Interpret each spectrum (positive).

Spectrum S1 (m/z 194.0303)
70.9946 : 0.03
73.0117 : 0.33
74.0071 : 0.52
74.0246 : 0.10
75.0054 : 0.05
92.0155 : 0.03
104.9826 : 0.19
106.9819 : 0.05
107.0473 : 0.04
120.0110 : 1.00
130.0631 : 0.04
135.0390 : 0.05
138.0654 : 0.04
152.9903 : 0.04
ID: Tentative composition C6H12NO2S2+. The call may need more than this one scan. RT 0.7 min.
Assigned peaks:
74.0246: C2H4NO2+ (C4H8S2 lost)
104.9826: C3H5S2+ (C3H7NO2 lost)
120.0110: C3H6NO2S+ (C3H6S lost)
Ranked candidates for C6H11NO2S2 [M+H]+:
s-allylmercaptocysteine, C=CCSSCC(N)C(=O)O, p=38%
C=C(C)SSCC(N)C(=O)O (in silico), p=3%
none of these, p=59%

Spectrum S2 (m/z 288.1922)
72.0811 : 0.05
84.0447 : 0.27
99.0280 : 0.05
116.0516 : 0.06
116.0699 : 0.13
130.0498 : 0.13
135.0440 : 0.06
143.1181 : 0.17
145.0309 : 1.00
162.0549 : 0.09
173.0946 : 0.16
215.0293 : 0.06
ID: The ion is C13H26N3O4+. A better scan would help confirm this. Much of the strong signal is not assigned to this ion. RT 1.0 min.

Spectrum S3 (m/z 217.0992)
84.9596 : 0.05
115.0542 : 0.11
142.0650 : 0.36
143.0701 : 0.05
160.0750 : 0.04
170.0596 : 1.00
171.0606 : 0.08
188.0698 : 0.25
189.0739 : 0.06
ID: By mass alone: 115.0542 C9H7+. RT 2.5 min.

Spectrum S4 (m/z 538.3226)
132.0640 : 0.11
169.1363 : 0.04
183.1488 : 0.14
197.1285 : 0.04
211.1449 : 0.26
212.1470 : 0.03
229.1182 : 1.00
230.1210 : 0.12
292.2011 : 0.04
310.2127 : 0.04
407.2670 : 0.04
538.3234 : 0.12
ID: Likely formula C26H43N5O7 ([M+H]+, ion C26H44N5O7+). RT 3.4 min.
Assigned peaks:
183.1488: C10H19N2O+
197.1285: C10H17N2O2+
211.1449: C11H19N2O2+
229.1182: C10H17N2O4+
292.2011: C16H26N3O2+
538.3234: C26H44N5O7+ (precursor)
Ranked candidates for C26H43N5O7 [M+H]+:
CC(C)CC(N)C(=O)N1CCCC1C(=O)NC(C(=O)N1CCCC1C(=O)N1CC(O)CC1C(=O)O)C(C)C (in silico), p=11%
none of these, p=89%

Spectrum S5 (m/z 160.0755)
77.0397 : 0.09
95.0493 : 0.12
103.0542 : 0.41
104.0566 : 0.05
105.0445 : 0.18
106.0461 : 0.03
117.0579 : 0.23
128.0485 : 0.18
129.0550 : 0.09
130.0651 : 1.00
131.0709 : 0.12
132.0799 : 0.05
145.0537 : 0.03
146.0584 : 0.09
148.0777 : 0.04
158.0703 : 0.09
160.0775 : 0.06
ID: Tentative composition C10H10NO+. The call may need more than this one scan. RT 3.4 min.
Assigned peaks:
95.0493: C6H7O+ (C4H3N lost)
103.0542: C8H7+ (C2H3NO lost)
117.0579: C8H7N+•
128.0485: C9H6N+ (CH4O lost)
130.0651: C9H8N+ (CH2O lost)
132.0799: C9H10N+ (CO lost)

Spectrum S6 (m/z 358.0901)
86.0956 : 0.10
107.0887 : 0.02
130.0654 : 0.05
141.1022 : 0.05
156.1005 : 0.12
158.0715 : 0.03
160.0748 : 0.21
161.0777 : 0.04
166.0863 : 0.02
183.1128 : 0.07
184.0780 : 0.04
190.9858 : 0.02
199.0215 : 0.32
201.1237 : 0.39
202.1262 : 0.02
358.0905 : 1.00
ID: The ion is C16H17NNaO7+. Another ion of the same compound would help confirm this. RT 3.6 min.

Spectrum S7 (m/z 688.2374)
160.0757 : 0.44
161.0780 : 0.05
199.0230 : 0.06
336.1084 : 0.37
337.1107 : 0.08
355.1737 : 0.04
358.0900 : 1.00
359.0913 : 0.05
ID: [M+H]+ of C34H29N11O6; best candidate, uncertain: CC1=NN(c2ccc(N)cc2)C(=O)C1N=Nc1cc(C(=O)Nc2ccc(N=NC3C(=O)N(c4ccc(N)cc4)N=C3C)c(C(=O)O)c2)ccc1O. RT 3.6 min.
Assigned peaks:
160.0757: C10H10NO+
199.0230: C8H7O6+
336.1084: C17H14N5O3+
358.0900: C14H12N7O5+
Ranked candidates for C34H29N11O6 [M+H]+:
CC1=NN(c2ccc(N)cc2)C(=O)C1N=Nc1cc(C(=O)Nc2ccc(N=NC3C(=O)N(c4ccc(N)cc4)N=C3C)c(C(=O)O)c2)ccc1O, p=59%
none of these, p=41%

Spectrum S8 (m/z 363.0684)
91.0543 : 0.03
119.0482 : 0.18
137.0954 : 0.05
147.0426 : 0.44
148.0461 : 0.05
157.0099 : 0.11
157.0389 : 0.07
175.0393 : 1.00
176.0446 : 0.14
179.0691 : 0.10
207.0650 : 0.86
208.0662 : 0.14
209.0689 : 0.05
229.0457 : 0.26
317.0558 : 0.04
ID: Unknown. RT 3.8 min.

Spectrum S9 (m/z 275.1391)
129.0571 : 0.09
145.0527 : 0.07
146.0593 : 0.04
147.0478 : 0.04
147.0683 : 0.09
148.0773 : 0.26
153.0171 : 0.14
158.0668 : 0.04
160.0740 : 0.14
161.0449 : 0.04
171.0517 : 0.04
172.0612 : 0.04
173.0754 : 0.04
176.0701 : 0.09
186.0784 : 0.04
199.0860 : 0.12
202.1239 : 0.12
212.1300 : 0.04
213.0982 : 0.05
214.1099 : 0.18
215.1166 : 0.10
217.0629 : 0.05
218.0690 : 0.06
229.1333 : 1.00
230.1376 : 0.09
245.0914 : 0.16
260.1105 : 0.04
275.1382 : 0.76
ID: Likely formula C15H18N2O3 ([M+H]+, ion C15H19N2O3+). RT 4.0 min.
Assigned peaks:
146.0593: C9H8NO+ (C6H11NO2 lost)
176.0701: C10H10NO2+ (C5H9NO lost)
199.0860: C12H11N2O+ (C3H8O2 lost)
214.1099: C13H14N2O+•
229.1333: C14H17N2O+ (CH2O2 lost)
245.0914: C13H13N2O3+ (C2H6 lost)
275.1382: C15H19N2O3+ (precursor)

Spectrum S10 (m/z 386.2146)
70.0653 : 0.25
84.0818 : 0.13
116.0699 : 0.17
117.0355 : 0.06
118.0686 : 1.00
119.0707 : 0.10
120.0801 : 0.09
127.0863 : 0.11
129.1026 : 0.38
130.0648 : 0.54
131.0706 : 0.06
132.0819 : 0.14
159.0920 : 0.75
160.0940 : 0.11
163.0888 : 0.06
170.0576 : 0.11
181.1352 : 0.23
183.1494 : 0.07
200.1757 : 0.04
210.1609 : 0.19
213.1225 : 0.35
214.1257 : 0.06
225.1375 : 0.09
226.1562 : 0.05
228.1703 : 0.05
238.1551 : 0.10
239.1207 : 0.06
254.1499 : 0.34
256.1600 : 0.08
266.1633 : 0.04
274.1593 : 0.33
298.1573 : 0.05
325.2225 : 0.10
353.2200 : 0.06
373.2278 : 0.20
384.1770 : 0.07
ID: By mass alone: 159.0920 C10H11N2+, 130.0648 C9H8N+, 129.1026 C6H13N2O+, 120.0801 C8H10N+, 116.0699 C5H10NO2+, 70.0653 C4H8N+. RT 4.0 min.

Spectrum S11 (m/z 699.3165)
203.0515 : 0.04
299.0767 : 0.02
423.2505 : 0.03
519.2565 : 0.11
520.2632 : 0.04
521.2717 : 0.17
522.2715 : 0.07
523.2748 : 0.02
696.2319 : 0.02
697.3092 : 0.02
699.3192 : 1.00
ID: Tentative formulas, best first: C29H51N2O17+ (86% of fragment height). RT 4.2 min.

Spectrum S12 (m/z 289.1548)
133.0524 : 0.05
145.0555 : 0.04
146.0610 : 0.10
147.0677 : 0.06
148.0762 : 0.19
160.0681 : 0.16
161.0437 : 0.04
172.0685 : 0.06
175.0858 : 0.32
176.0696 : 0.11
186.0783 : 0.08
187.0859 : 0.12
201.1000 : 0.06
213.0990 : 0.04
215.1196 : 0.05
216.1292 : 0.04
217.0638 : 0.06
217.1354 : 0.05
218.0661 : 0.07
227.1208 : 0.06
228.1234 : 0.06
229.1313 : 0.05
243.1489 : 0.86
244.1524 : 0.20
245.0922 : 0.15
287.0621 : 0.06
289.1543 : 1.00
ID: Likely formula C16H20N2O3 ([M+H]+, ion C16H21N2O3+). RT 4.3 min.
Assigned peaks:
148.0762: C9H10NO+ (C7H11NO2 lost)
175.0858: C10H11N2O+ (C6H10O2 lost)
176.0696: C10H10NO2+ (C6H11NO lost)
187.0859: C11H11N2O+ (C5H10O2 lost)
243.1489: C15H19N2O+ (CH2O2 lost)
245.0922: C13H13N2O3+ (C3H8 lost)
289.1543: C16H21N2O3+ (precursor)

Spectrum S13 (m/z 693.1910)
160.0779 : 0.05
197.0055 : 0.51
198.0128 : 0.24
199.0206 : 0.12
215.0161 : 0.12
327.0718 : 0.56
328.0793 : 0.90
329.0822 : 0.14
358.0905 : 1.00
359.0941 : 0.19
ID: Tentative composition C32H34N2NaO14+. RT 4.3 min.
Assigned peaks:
197.0055: C6H6NaO6+
215.0161: C6H8NaO7+
327.0718: C14H15O9+
328.0793: C15H15NNaO6+

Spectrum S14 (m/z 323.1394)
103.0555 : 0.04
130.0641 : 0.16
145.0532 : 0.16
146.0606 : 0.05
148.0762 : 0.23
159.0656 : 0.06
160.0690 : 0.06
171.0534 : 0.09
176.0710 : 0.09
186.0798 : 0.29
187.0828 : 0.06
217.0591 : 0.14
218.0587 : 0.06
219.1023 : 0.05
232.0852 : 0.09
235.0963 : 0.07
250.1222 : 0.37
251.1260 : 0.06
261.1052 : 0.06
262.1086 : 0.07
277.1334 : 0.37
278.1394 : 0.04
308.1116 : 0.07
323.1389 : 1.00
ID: Likely formula C19H18N2O3 ([M+H]+, ion C19H19N2O3+). RT 4.3 min.
Assigned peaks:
145.0532: C9H7NO+•
146.0606: C9H8NO+ (C10H11NO2 lost)
148.0762: C9H10NO+ (C10H9NO2 lost)
176.0710: C10H10NO2+ (C9H9NO lost)
219.1023: C13H15O3+ (C6H4N2 lost)
232.0852: C12H12N2O3+•
250.1222: C17H16NO+ (C2H3NO2 lost)
262.1086: C17H14N2O+•
277.1334: C18H17N2O+ (CH2O2 lost)
323.1389: C19H19N2O3+ (precursor)

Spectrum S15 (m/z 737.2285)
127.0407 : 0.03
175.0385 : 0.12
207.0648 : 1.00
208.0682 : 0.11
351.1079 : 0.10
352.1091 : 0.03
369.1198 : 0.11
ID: Likely formula C34H42O19 ([M+H-H2O]+, ion C34H41O18+). RT 4.5 min.
Assigned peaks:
175.0385: C10H7O3+
207.0648: C11H11O4+
351.1079: C17H19O8+
Ranked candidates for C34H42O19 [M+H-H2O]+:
1,2-Disinapoylgentiobiose, COc1cc(C=CC(=O)OC2OC(COC3OC(CO)C(O)C(O)C3O)C(O)C(O)C2OC(=O)C=Cc2cc(OC)c(O)c(OC)c2)cc(OC)c1O, p=6%
3',6-Disinapoylsucrose, COc1cc(C=CC(=O)OCC2OC(OC3(CO)OC(CO)C(O)C3OC(=O)C=Cc3cc(OC)c(O)c(OC)c3)C(O)C(O)C2O)cc(OC)c1O, p=6%
COc1cc(C=CC(=O)OCC2OC(CO)(OC3OC(CO)C(O)C(OC(=O)C=Cc4cc(OC)c(O)c(OC)c4)C3O)C(O)C2O)cc(OC)c1O, p=3%
none of these, p=85%

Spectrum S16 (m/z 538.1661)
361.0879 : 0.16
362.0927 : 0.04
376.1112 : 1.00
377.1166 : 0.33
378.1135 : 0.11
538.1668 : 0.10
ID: Tentative formulas, best first: C35H24NO5+ (89% of fragment height). RT 4.6 min.

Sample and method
Source given for the study: food metagenome
Mass spectrometer: maXis
Study design: Global FoodOmics survey of thousands of food and beverage samples, ethanol-extracted and profiled by untargeted LC-MS/MS. It includes a cider fermentation time series of apple juice and skin sampled over fermentation days across orchards and apple varieties.
Method: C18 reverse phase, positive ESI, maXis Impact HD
Extract: ethanol-water
Material: food
Study: GFOP - Food - Plate1-26;28
Keywords: Food, Global FoodOmics, GFOP, Beverage
